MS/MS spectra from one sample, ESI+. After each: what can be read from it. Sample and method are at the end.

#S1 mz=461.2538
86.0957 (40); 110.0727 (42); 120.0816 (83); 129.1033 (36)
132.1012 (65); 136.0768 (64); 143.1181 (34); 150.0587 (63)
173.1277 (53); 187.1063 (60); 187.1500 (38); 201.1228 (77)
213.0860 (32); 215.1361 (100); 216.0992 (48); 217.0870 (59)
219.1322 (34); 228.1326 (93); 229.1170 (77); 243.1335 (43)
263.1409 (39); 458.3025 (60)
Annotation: Fragments with one fitting formula: 143.1181 C7H15N2O+, 86.0957 C5H12N+. RT 3.3 min.

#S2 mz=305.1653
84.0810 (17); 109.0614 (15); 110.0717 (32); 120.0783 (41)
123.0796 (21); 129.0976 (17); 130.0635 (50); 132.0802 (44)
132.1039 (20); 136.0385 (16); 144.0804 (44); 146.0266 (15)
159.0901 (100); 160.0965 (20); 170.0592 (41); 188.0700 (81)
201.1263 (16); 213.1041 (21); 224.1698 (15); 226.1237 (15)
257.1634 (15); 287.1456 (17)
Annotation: Fragments with one fitting formula: 160.0965 C7H14NO3+, 144.0804 C10H10N+, 132.0802 C9H10N+, 84.0810 C5H10N+. RT 3.3 min.

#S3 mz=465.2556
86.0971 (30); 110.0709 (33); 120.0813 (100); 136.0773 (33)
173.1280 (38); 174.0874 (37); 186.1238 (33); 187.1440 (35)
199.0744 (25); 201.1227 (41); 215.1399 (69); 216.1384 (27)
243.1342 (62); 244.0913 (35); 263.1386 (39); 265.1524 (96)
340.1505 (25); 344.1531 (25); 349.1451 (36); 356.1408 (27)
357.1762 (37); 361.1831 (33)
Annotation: Fragments with one fitting formula: 173.1280 C8H17N2O2+, 110.0709 C5H8N3+. RT 3.3 min.

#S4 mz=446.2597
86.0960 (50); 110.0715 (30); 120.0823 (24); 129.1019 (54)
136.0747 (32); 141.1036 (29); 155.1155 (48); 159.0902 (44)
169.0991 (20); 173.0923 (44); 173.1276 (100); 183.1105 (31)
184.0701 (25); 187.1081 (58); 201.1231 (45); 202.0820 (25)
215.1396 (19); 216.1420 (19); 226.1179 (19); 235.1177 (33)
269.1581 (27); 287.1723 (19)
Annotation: Ion formula probably C19H36N5O7+. This spectrum alone may not be enough to confirm it. RT 3.3 min.
Annotated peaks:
- 86.0960 C5H12N+
- 110.0715 C5H8N3+
- 129.1019 C6H13N2O+
- 136.0747 C8H10NO+
- 173.0923 C7H13N2O3+
- 173.1276 C8H17N2O2+
- 183.1105 C7H13N5O+•
- 187.1081 C8H15N2O3+
- 201.1231 C9H17N2O3+
- 202.0820 C7H12N3O4+
- 226.1179 C10H16N3O3+
- 269.1581 C11H25O7+ (C8H11N5 lost)

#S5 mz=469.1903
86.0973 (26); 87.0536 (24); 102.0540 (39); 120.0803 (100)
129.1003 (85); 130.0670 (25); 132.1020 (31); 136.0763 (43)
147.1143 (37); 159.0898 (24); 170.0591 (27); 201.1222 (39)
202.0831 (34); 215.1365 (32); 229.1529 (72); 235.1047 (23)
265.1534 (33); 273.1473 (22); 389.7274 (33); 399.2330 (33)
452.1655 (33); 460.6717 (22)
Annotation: Fragments with one fitting formula: 132.1020 C6H14NO2+, 120.0803 C8H10N+. RT 3.3 min.

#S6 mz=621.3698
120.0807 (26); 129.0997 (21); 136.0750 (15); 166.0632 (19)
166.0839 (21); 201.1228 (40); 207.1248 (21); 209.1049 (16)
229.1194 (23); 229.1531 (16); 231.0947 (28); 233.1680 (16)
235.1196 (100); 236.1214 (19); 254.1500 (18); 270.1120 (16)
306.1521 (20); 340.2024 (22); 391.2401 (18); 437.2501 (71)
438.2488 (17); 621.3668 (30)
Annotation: Ion C29H49N8O7+, likely [M+H]+ of C29H48N8O7; structure open. Likely class: Polypeptides. A better scan would help confirm this. RT 3.3 min.
Annotated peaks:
- 120.0807 C8H10N+
- 136.0750 C8H10NO+
- 201.1228 C9H17N2O3+
- 207.1248 C12H17NO2+•
- 209.1049 C11H15NO3+•
- 229.1194 C11H13N6+
- 235.1196 C13H17NO3+•
- 254.1500 C12H20N3O3+
- 270.1120 C16H16NO3+
- 306.1521 C9H20N7O5+
- 391.2401 C14H31N8O5+
- 437.2501 C20H33N6O5+ (C9H16N2O2 lost)
- 438.2488 C23H36NO7+ (C6H13N7 lost)
- 621.3668 precursor

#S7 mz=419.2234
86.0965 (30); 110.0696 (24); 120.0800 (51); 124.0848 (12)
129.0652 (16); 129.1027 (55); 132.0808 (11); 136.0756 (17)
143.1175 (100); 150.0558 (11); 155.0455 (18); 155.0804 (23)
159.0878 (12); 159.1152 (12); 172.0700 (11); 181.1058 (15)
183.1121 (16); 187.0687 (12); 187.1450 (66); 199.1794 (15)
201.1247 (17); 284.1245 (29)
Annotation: Fragments with one fitting formula: 143.1175 C7H15N2O+, 136.0756 C8H10NO+, 132.0808 C9H10N+, 129.0652 C5H9N2O2+, 120.0800 C8H10N+, 86.0965 C5H12N+. RT 3.3 min.

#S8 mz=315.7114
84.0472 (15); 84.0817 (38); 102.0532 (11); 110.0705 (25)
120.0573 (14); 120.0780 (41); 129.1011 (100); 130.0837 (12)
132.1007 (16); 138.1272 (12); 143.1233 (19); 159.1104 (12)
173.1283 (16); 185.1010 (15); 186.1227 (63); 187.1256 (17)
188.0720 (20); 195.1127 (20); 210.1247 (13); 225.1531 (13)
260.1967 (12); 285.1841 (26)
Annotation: Fragments with one fitting formula: 110.0705 C5H8N3+. RT 3.3 min.

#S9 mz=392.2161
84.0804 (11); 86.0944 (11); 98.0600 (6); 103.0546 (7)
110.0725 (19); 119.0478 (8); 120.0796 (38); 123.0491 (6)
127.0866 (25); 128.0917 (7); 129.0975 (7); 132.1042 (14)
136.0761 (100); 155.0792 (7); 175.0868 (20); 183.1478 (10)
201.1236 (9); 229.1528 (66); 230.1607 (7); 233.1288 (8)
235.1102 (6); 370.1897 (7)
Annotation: Ion formula probably C20H30N3O5+. A better scan would help confirm this. RT 3.4 min.
Annotated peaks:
- 84.0804 C5H10N+
- 98.0600 C5H8NO+
- 103.0546 C8H7+
- 120.0796 C8H10N+
- 127.0866 C6H11N2O+
- 136.0761 C8H10NO+
- 175.0868 C10H11N2O+
- 183.1478 C10H19N2O+
- 201.1236 C9H17N2O3+ (C11H13NO2 lost)
- 233.1288 C13H17N2O2+ (C7H13NO3 lost)
- 235.1102 C17H15O+ (C3H15N3O4 lost)

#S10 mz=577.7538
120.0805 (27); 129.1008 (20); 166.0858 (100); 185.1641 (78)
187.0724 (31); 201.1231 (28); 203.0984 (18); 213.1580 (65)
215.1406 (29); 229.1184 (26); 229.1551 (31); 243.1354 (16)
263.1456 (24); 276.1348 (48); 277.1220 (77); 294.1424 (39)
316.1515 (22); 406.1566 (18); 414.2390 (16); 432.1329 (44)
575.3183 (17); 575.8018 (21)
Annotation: Fragments with one fitting formula: 120.0805 C8H10N+. RT 3.4 min.

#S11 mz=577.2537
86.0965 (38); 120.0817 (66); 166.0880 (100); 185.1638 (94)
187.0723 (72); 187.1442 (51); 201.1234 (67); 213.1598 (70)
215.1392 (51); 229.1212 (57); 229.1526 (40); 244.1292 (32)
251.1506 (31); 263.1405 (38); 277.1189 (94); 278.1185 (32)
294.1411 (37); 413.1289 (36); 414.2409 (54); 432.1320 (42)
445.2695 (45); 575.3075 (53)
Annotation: Fragments with one fitting formula: 86.0965 C5H12N+. RT 3.4 min.

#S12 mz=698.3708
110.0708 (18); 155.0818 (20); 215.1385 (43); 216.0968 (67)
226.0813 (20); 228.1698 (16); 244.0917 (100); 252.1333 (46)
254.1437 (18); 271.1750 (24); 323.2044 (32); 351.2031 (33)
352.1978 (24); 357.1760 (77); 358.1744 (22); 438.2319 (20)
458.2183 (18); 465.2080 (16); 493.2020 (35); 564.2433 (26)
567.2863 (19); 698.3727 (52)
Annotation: Ion formula probably C31H52N7O11+. A better scan would help confirm this. RT 3.4 min.
Annotated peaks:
- 110.0708 C5H8N3+
- 155.0818 C7H11N2O2+
- 215.1385 C10H19N2O3+
- 216.0968 C8H14N3O4+
- 226.0813 C9H12N3O4+
- 228.1698 C11H22N3O2+
- 244.0917 C9H14N3O5+
- 252.1333 C12H18N3O3+
- 271.1750 C12H23N4O3+
- 352.1978 C16H26N5O4+
- 358.1744 C19H24N3O4+
- 438.2319 C19H36NO10+
- 458.2183 C14H32N7O10+
- 493.2020 C21H29N6O8+
- 698.3727 precursor

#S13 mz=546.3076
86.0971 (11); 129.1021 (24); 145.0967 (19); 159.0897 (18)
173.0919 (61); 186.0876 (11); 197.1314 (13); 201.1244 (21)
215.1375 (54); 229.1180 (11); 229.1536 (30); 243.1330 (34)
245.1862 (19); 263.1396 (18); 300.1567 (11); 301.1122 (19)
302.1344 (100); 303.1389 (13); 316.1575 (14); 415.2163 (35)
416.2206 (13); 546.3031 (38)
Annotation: Fragments with one fitting formula: 173.0919 C7H13N2O3+, 145.0967 C6H13N2O2+, 129.1021 C6H13N2O+. RT 3.4 min.

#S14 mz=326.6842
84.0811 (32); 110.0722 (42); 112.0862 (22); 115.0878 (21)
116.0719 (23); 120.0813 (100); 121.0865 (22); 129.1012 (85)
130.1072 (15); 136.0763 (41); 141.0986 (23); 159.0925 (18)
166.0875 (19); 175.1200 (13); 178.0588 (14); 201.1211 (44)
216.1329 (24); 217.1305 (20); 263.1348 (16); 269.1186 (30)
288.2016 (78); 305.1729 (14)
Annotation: Fragments with one fitting formula: 112.0862 C5H10N3+, 84.0811 C5H10N+. RT 3.4 min.

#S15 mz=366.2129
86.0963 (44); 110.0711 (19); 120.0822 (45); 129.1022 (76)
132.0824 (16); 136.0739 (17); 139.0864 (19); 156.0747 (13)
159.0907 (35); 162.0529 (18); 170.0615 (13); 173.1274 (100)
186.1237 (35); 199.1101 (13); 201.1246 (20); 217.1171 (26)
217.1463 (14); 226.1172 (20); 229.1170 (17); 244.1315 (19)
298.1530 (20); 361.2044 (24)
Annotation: Ion formula probably C17H28N5O4+. This spectrum alone may not be enough to confirm it. RT 3.4 min.
Annotated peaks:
- 86.0963 C5H12N+
- 110.0711 C5H8N3+
- 129.1022 C6H13N2O+
- 136.0739 C6H8N4+•
- 139.0864 C7H11N2O+
- 159.0907 C10H11N2+
- 162.0529 C7H6N4O+•
- 173.1274 C8H17N2O2+ (C9H11N3O2 lost)
- 186.1237 C8H16N3O2+ (C9H12N2O2 lost)
- 199.1101 C12H13N3+•
- 201.1246 C12H15N3+•
- 217.1171 C9H17N2O4+ (C8H11N3 lost)
- 217.1463 C14H19NO+•
- 226.1172 C10H16N3O3+ (C7H12N2O lost)
- 229.1170 C10H17N2O4+ (C7H11N3 lost)
- 244.1315 C13H16N4O+•

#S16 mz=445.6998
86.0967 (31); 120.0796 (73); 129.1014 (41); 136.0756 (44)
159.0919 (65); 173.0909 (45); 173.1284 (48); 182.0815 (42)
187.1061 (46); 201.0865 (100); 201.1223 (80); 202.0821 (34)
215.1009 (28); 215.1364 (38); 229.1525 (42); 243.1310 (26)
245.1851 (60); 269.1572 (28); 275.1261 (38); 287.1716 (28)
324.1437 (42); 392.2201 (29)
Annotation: Fragments with one fitting formula: 173.1284 C8H17N2O2+, 159.0919 C10H11N2+, 136.0756 C8H10NO+, 86.0967 C5H12N+. RT 3.4 min.

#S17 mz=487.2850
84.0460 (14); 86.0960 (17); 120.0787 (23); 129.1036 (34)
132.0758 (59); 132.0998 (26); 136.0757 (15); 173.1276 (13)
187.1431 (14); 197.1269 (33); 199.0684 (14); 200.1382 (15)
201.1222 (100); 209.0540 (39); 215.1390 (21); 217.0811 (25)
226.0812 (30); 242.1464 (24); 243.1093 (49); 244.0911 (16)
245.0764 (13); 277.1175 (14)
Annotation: Ion formula probably C21H39N6O7+. RT 3.4 min.
Annotated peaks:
- 86.0960 C5H12N+
- 132.0758 C4H10N3O2+
- 136.0757 C8H10NO+
- 173.1276 C8H17N2O2+
- 187.1431 C9H19N2O2+
- 197.1269 C8H15N5O+•
- 200.1382 C9H18N3O2+
- 201.1222 C9H17N2O3+
- 209.0540 C7H7N5O3+•
- 215.1390 C10H19N2O3+
- 217.0811 C8H13N2O5+
- 226.0812 C9H12N3O4+
- 243.1093 C11H17NO5+•
- 244.0911 C7H12N6O4+•
- 245.0764 C9H13N2O6+

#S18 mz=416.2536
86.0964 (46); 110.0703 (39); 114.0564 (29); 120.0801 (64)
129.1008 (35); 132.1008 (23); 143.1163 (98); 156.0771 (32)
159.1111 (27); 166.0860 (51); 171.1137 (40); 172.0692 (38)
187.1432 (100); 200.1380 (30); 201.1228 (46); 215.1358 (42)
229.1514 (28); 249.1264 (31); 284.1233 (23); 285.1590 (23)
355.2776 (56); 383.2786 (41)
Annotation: Fragments with one fitting formula: 120.0801 C8H10N+, 86.0964 C5H12N+. RT 3.4 min.

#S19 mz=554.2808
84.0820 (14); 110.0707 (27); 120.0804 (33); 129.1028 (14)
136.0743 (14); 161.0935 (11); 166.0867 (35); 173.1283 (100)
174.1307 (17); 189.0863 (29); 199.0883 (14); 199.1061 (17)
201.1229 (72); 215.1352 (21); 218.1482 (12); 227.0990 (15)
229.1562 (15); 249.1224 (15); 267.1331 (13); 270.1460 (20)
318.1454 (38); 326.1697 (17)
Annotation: Ion C25H40N5O9+, likely [M+H]+ of C25H39N5O9; structure open. RT 3.4 min.
Annotated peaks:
- 110.0707 C5H8N3+
- 120.0804 C8H10N+
- 129.1028 C6H13N2O+
- 136.0743 C6H8N4+•
- 161.0935 C9H11N3+•
- 166.0867 C9H12NO2+
- 173.1283 C8H17N2O2+
- 189.0863 C7H13N2O4+
- 199.1061 C7H13N5O2+•
- 201.1229 C9H17N2O3+
- 229.1562 C14H19N3+•
- 249.1224 C13H17N2O3+
- 267.1331 C13H19N2O4+
- 318.1454 C18H22O5+•
- 326.1697 C15H24N3O5+

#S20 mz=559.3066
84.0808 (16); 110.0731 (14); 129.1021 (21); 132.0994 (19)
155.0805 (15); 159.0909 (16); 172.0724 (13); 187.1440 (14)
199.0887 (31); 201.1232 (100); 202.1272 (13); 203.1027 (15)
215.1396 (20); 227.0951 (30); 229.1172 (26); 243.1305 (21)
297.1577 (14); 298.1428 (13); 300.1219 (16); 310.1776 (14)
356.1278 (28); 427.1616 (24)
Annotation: Ion formula probably C24H43N6O9+. A better scan would help confirm this. RT 3.4 min.
Annotated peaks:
- 84.0808 C5H10N+
- 129.1021 C6H13N2O+
- 155.0805 C7H11N2O2+
- 159.0909 C10H11N2+
- 187.1440 C9H19N2O2+
- 201.1232 C9H17N2O3+
- 229.1172 C10H17N2O4+
- 297.1577 C16H19N5O+•
- 298.1428 C18H20NO3+
- 300.1219 C17H18NO4+
- 310.1776 C17H26O5+•

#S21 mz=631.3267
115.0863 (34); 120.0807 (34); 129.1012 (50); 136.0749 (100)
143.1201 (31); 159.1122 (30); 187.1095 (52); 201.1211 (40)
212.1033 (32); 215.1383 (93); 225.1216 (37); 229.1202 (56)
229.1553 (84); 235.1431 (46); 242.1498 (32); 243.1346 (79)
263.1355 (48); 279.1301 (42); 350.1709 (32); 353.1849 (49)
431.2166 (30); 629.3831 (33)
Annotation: Fragments with one fitting formula: 159.1122 C7H15N2O2+, 120.0807 C8H10N+, 115.0863 C5H11N2O+. RT 3.4 min.

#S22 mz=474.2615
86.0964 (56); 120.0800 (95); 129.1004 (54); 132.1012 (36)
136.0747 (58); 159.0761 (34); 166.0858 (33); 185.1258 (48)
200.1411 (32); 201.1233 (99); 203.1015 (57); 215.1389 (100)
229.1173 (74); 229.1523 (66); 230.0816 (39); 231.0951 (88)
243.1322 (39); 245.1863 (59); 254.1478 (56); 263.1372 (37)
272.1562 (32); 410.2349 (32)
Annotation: Fragments with one fitting formula: 159.0761 C6H11N2O3+, 132.1012 C6H14NO2+, 120.0800 C8H10N+, 86.0964 C5H12N+. RT 3.5 min.

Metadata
Species: Homo sapiens
Mass spectrometer: maXis
Preparation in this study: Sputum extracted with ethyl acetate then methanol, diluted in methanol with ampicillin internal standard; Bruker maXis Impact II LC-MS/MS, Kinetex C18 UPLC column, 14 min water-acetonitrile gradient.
Extract: ethyl acetate and methanol
Clinical group: cystic fibrosis
Method: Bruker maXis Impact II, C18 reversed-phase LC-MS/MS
Material: sputum
Study: Longitudinal CF Sputum Samples
Accession: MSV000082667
